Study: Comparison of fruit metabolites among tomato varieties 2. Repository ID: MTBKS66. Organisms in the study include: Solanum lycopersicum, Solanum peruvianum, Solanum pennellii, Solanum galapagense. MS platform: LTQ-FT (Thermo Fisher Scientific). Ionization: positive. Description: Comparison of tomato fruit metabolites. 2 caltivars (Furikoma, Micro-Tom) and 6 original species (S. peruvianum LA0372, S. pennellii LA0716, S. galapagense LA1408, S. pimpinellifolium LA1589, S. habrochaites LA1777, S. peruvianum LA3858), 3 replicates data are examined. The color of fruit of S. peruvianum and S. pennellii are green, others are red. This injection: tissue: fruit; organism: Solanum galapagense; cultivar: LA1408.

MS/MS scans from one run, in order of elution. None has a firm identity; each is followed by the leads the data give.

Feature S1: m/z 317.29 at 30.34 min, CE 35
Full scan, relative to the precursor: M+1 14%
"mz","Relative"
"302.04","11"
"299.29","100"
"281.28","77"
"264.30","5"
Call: Tentative composition C18H38NO3+. The selected precursor is its M+1 isotope peak.

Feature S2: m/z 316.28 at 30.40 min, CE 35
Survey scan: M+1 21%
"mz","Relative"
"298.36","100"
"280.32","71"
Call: Tentative composition C18H38NO3+. A better scan would help confirm this.

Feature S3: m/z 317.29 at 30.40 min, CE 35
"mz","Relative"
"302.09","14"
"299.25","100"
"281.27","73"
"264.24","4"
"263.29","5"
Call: Tentative composition C18H38NO3+. The selected precursor is its M+1 isotope peak.

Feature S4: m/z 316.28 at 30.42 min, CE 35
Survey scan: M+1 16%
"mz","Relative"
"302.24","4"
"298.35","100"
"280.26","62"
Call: Tentative composition C18H38NO3+. A better scan would help confirm this.

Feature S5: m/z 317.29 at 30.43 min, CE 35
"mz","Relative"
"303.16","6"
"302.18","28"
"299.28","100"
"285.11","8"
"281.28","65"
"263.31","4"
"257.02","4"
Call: Tentative composition C18H38NO3+. The selected precursor is its M+1 isotope peak.

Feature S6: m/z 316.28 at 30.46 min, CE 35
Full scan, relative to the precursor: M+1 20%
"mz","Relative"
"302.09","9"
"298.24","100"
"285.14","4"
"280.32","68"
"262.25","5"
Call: Tentative composition C18H38NO3+. A better scan would help confirm this.

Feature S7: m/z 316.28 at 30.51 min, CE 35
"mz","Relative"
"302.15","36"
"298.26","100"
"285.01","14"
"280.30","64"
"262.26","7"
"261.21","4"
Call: Tentative composition C18H38NO3+. A better scan would help confirm this.

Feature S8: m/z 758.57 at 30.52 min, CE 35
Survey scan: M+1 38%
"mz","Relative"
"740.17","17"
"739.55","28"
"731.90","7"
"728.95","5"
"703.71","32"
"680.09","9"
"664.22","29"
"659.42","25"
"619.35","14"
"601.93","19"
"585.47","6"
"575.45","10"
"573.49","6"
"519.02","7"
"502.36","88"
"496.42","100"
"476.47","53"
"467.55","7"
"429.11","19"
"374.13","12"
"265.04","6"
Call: Tentative composition C42H81NO8P+. A better scan would help confirm this.

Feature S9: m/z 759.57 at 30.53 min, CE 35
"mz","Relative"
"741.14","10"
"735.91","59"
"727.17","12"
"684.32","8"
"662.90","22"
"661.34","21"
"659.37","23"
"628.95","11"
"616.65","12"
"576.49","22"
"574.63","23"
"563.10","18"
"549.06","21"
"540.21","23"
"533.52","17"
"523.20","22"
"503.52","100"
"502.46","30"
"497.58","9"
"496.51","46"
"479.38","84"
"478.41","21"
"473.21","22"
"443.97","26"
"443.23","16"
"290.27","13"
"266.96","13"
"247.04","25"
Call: Tentative composition C42H81NO8P+. The selected precursor is its M+1 isotope peak.

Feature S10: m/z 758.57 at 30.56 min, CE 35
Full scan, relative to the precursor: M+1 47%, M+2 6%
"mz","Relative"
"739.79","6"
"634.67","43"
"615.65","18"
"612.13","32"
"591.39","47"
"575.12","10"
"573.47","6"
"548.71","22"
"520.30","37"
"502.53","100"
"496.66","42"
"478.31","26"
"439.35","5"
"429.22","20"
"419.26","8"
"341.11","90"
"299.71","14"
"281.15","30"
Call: Tentative composition C42H81NO8P+. A better scan would help confirm this.

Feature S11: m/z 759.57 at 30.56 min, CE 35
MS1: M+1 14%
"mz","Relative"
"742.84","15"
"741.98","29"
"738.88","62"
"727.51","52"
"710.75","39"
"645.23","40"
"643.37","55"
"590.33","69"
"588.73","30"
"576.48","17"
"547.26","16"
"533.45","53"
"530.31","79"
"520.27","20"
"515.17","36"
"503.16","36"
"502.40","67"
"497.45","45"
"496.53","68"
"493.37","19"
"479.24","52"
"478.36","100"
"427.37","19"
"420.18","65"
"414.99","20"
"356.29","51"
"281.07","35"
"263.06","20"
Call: Tentative composition C42H81NO8P+. The selected precursor is its M+1 isotope peak.

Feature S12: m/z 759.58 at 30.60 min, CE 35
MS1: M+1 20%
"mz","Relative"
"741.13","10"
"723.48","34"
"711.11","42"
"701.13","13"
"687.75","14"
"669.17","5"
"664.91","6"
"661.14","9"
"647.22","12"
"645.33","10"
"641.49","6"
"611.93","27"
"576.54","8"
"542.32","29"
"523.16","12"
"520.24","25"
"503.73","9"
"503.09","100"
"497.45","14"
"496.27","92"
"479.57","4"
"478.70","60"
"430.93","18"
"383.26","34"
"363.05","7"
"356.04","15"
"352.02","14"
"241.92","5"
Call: Tentative composition C42H81NO8P+. The selected precursor is its M+1 isotope peak.

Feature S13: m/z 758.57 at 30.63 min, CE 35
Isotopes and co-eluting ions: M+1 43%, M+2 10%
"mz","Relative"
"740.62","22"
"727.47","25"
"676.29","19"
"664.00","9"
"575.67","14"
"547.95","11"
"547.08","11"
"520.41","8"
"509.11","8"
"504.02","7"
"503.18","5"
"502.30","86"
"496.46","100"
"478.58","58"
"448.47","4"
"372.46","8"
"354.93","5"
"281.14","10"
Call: Tentative composition C42H81NO8P+. A better scan would help confirm this.

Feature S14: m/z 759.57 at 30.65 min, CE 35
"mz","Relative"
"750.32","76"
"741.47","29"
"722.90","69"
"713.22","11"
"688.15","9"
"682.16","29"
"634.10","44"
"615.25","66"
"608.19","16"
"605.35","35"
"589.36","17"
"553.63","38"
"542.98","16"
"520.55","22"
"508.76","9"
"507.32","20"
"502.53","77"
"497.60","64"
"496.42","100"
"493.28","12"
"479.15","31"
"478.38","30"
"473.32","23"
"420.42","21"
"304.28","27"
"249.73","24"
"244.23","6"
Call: Tentative composition C42H81NO8P+. The selected precursor is its M+1 isotope peak.

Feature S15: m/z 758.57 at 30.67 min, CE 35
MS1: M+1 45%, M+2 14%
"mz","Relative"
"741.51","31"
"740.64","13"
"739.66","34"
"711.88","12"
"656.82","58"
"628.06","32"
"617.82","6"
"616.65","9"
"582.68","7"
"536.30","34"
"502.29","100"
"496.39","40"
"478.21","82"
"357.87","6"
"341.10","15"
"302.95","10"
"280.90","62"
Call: Tentative composition C42H81NO8P+. A better scan would help confirm this.

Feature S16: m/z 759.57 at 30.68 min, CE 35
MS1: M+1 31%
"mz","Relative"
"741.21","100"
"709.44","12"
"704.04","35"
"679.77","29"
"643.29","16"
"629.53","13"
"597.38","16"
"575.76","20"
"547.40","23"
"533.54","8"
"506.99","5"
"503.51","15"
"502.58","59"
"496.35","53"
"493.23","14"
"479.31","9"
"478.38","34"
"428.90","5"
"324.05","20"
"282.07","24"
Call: Tentative composition C42H81NO8P+. The selected precursor is its M+1 isotope peak.

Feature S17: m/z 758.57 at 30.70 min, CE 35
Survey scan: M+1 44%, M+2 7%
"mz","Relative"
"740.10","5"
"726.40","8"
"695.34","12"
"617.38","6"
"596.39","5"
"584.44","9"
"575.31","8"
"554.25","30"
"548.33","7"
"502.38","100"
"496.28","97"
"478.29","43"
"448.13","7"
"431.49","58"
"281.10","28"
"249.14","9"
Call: Tentative composition C42H81NO8P+. A better scan would help confirm this.

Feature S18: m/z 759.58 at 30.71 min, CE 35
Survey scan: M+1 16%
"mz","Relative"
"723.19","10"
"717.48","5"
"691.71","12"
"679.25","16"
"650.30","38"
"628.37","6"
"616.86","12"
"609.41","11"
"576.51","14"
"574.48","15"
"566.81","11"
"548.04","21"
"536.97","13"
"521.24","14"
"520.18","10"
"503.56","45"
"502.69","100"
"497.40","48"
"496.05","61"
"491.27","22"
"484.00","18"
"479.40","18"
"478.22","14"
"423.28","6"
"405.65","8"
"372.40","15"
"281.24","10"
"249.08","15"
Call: Tentative composition C42H81NO8P+. The selected precursor is its M+1 isotope peak.

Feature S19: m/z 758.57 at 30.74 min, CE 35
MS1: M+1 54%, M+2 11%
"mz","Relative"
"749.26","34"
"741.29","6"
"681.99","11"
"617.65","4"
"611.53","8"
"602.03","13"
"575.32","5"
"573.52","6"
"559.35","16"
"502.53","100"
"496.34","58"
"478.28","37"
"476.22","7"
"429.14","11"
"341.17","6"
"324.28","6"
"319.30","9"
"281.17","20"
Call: Tentative composition C42H81NO8P+. A better scan would help confirm this.
